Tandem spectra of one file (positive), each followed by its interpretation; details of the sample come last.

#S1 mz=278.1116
{"productMz": [79.0545, 81.0701, 83.0857, 89.0599, 90.0631, 91.0543, 93.0700, 95.0857, 97.0648, 97.1011, 100.0759, 107.0857, 109.1011, 111.0804, 111.1169, 114.0914, 119.0855, 121.1013, 123.1172, 135.1169, 147.1180, 151.0973, 152.1003, 163.1484, 181.1593, 198.1853, 261.2220, 278.1119], "ab": [13, 54, 50, 43, 12, 10, 19, 48, 19, 30, 11, 22, 27, 17, 10, 15, 12, 31, 16, 17, 10, 19, 11, 47, 19, 29, 32, 100], "ion": ["C6H7+ loss of C6H18BrNO", "C6H9+ loss of C6H16BrNO", "C6H11+ loss of C6H14BrNO", "", "", "", "C7H9+ loss of C5H16BrNO", "C7H11+ loss of C5H14BrNO", "C6H9O+ loss of C6H16BrN", "C7H13+ loss of C5H12BrNO", "C5H10NO+ loss of C7H15Br", "C8H11+ loss of C4H14BrNO", "C8H13+ loss of C4H12BrNO", "C7H11O+ loss of C5H14BrN", "C8H15+ loss of C4H10BrNO", "C6H12NO+ loss of C6H13Br", "", "C9H13+ loss of C3H12BrNO", "C9H15+ loss of C3H10BrNO", "C10H15+ loss of C2H10BrNO", "", "", "", "", "", "C12H24NO+ loss of HBr", "", "C12H25BrNO+ (precursor)"]}
-> Best ion formula, uncertain: C12H25BrNO+. This scan alone may not settle the call. (p = 0.69). Retention 10.0 min.
Ranked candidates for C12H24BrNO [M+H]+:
  12-bromododecanamide, NC(=O)CCCCCCCCCCCBr, p=24%
  not listed, p=76%

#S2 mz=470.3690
{"productMz": [83.0855, 85.1013, 87.0442, 89.0598, 107.0704, 117.0911, 127.1482, 130.0865, 133.0860, 171.1745, 177.1123, 212.2008, 215.2009, 221.1387, 239.1492, 259.2270, 283.1750, 327.2017, 409.3185, 453.3425, 470.3699], "ab": [1, 20, 3, 100, 2, 6, 3, 3, 52, 4, 15, 2, 7, 2, 2, 6, 2, 8, 1, 13, 1], "ion": ["", "C6H13+", "", "C4H9O2+", "", "C6H13O2+", "", "", "C6H13O3+", "", "C8H17O4+", "", "C13H27O2+", "", "", "", "", "C14H31O8+ loss of C9H21N", "", "C23H49O8+ loss of NH3", "C23H52NO8+ (precursor)"]}
-> Tentatively CCCCCCCCCOCCOCCOCCOCCOCCOCCOCCO (C23H48O8, [M+NH4]+). (p = 0.62). Retention 10.0 min.
Ranked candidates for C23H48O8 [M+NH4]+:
  CCCCCCCCCOCCOCCOCCOCCOCCOCCOCCO, p=62%
  not listed, p=38%

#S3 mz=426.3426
{"productMz": [83.0858, 85.1013, 87.0442, 89.0598, 107.0704, 117.0911, 127.1482, 130.0864, 133.0860, 151.0965, 171.1745, 177.1123, 195.1226, 212.2012, 215.2008, 221.1396, 239.1491, 259.2272, 283.1754, 321.2630, 365.2906, 409.3161], "ab": [1, 20, 3, 100, 3, 3, 3, 3, 51, 1, 4, 16, 2, 1, 9, 1, 2, 3, 11, 1, 1, 18], "ion": ["", "C6H13+", "", "C4H9O2+", "", "", "", "", "C6H13O3+", "", "", "C8H17O4+", "", "", "C13H27O2+", "", "", "", "C12H27O7+ loss of C9H21N", "", "", "C21H45O7+ loss of NH3"]}
-> Tentatively CCCCCCCCCOCCOCCOCCOCCOCCOCCO (C21H44O7, [M+NH4]+). Likely class: Organooxygen compounds. (p = 0.66). Retention 10.0 min.
Ranked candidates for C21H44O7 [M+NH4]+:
  CCCCCCCCCOCCOCCOCCOCCOCCOCCO, p=66%
  not listed, p=34%

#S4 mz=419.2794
{"productMz": [81.0701, 83.0130, 85.0652, 93.0702, 95.0857, 97.1014, 107.0855, 119.0856, 121.1011, 123.0803, 125.0963, 133.1016, 137.0959, 139.1126, 151.1122, 160.0344, 163.1126, 173.0958, 180.1152, 181.1225, 209.1172, 221.1547, 285.1088, 321.1716, 378.1821, 383.2590, 401.2292, 419.2807], "ab": [2, 3, 4, 3, 2, 4, 3, 3, 3, 2, 4, 4, 5, 2, 2, 2, 2, 2, 2, 24, 38, 2, 2, 7, 5, 2, 9, 100], "ion": ["C6H9+", "C4H3O2+", "C5H9O+", "C7H9+", "C7H11+", "C7H13+", "C8H11+", "C9H11+", "C9H13+", "C8H11O+", "C8H13O+", "C10H13+", "C9H13O+", "C9H15O+", "C10H15O+", "", "C11H15O+", "C12H13O+", "", "C11H17O2+", "C12H17O3+", "C14H21O2+ loss of C11H18O3", "", "", "", "C25H35O3+ loss of 2 H2O", "", "C25H39O5+ (precursor)"]}
-> [M+H]+ of C25H38O5; probably smenopyrone, CCc1oc(C(C)C(O)C(C)C2=C(C)C(=O)C(C)C(C(C)CC)O2)c(C)c(=O)c1C or a near isomer. (p = 0.75). Retention 10.1 min.
Ranked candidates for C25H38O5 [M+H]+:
  smenopyrone, CCc1oc(C(C)C(O)C(C)C2=C(C)C(=O)C(C)C(C(C)CC)O2)c(C)c(=O)c1C, p=38%
  not listed, p=62%

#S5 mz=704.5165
{"productMz": [85.1011, 87.0442, 88.0395, 89.0598, 90.0632, 97.1014, 107.0704, 111.1170, 130.0864, 131.0702, 133.0861, 134.0895, 175.0977, 177.1124, 178.1156, 195.1226, 221.1395, 239.1501, 242.8775, 254.2110, 255.2149, 283.1754, 284.1801, 327.2021, 328.2050, 371.2297, 401.7732, 503.3094], "ab": [2, 15, 9, 100, 5, 3, 3, 2, 3, 4, 74, 6, 2, 21, 2, 3, 3, 5, 1, 3, 4, 4, 2, 3, 2, 1, 1, 1], "ion": ["", "C4H7O2+", "", "C4H9O2+", "", "", "", "", "", "C6H11O3+", "C6H13O3+", "", "", "C8H17O4+", "", "", "", "C10H23O6+", "", "", "", "", "", "", "", "", "", ""]}
-> Tentatively CCCCCCCCCCOCCOCCOCCOCCOCCOCCOCCOCCOCCOCCOCCOCCO or a related isomer (C34H70O13, [M+NH4]+). (p = 0.51). Retention 10.0 min.
Ranked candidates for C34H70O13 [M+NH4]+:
  CCCCCCCCCCOCCOCCOCCOCCOCCOCCOCCOCCOCCOCCOCCOCCO, p=51%
  not listed, p=49%

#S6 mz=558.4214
{"productMz": [83.0858, 85.1013, 87.0442, 89.0598, 107.0706, 117.0910, 121.1013, 123.0807, 127.1484, 130.0869, 131.0705, 133.0861, 135.1024, 161.1170, 171.1747, 177.1124, 212.2020, 215.2005, 221.1391, 239.1486, 259.2275, 283.1743, 321.2654, 327.2010, 415.2574, 453.3424, 541.3940, 558.4183], "ab": [2, 18, 5, 100, 3, 5, 1, 1, 3, 2, 3, 56, 1, 2, 4, 18, 3, 6, 3, 2, 5, 1, 1, 3, 3, 1, 6, 2], "ion": ["", "C6H13+", "C4H7O2+", "C4H9O2+", "", "C6H13O2+", "", "", "", "", "", "C6H13O3+", "", "", "C11H23O+", "C8H17O4+", "", "C13H27O2+", "", "", "C15H31O3+", "", "", "", "", "", "C27H57O10+ loss of NH3", "C27H60NO10+ (precursor)"]}
-> Tentatively CCCCCCCCCOCCOCCOCCOCCOCCOCCOCCOCCOCCO (C27H56O10, [M+NH4]+). (p = 0.70). Retention 10.0 min.
Ranked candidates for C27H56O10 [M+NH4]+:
  CCCCCCCCCOCCOCCOCCOCCOCCOCCOCCOCCOCCO, p=70%
  not listed, p=30%

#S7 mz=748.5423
{"productMz": [87.0442, 88.0394, 89.0599, 90.0633, 97.1017, 111.1171, 129.8319, 130.0866, 131.0705, 133.0861, 134.0897, 151.0969, 152.8551, 175.0966, 177.1123, 178.1154, 195.1230, 196.1261, 221.1393, 239.1497, 254.2116, 255.2151, 283.1756, 327.2031, 371.2300, 405.9370, 665.8356], "ab": [14, 15, 100, 7, 3, 2, 1, 3, 3, 70, 6, 4, 1, 3, 18, 4, 4, 2, 3, 4, 5, 4, 5, 3, 2, 1, 2], "ion": ["C4H7O2+", "", "C4H9O2+", "", "", "", "", "", "", "C6H13O3+", "", "C6H15O4+", "", "", "C8H17O4+", "", "C8H19O5+", "", "", "", "C15H28NO2+", "", "C12H27O7+", "", "", "", ""]}
-> Ion C36H78NO14+, likely [M+NH4]+ of C36H74O14; structure open. (p = 0.75). Retention 10.0 min.
Ranked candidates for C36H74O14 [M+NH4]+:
  CCCCCCCCCCOCCOCCOCCOCCOCCOCCOCCOCCOCCOCCOCCOCCOCCO, p=48%
  not listed, p=52%

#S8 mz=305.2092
{"productMz": [81.0699, 93.0697, 95.0492, 95.0856, 107.0858, 109.1011, 119.0858, 121.1011, 123.1165, 133.1011, 135.1170, 145.1012, 147.1164, 157.1012, 159.1166, 171.1169, 173.1324, 189.1269, 201.1636, 227.1435, 231.1375, 243.2101, 245.1531, 269.1889, 273.1472, 287.1627, 287.1996, 305.2083], "ab": [5, 4, 4, 7, 8, 7, 7, 8, 4, 6, 4, 4, 4, 4, 5, 4, 6, 4, 4, 4, 5, 5, 6, 4, 4, 7, 18, 100], "ion": ["C6H9+", "C7H9+", "C6H7O+", "C7H11+", "C8H11+ loss of C9H19NaO3", "C8H13+ loss of C9H17NaO3", "C9H11+ loss of C8H19NaO3", "C9H13+ loss of C8H17NaO3", "C9H15+ loss of C8H15NaO3", "C10H13+ loss of C7H17NaO3", "C10H15+ loss of C7H15NaO3", "C11H13+ loss of C6H17NaO3", "C11H15+ loss of C6H15NaO3", "C12H13+ loss of C5H17NaO3", "C12H15+ loss of C5H15NaO3", "", "", "", "C15H21+ loss of C2H9NaO3", "", "", "", "", "", "", "", "", "C17H30NaO3+ (precursor)"]}
-> Ion C17H30NaO3+, likely [M+Na]+ of C17H30O3; structure open. This ion alone may not settle the call. (p = 0.75). Retention 10.0 min.

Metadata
Source given for the study: environmental samples
MS platform: Q Exactive
Extract: solid phase extraction (PPL), methanol
Material: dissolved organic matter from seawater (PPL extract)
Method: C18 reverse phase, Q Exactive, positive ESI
Project: Lab ETNP 2017 and 2018
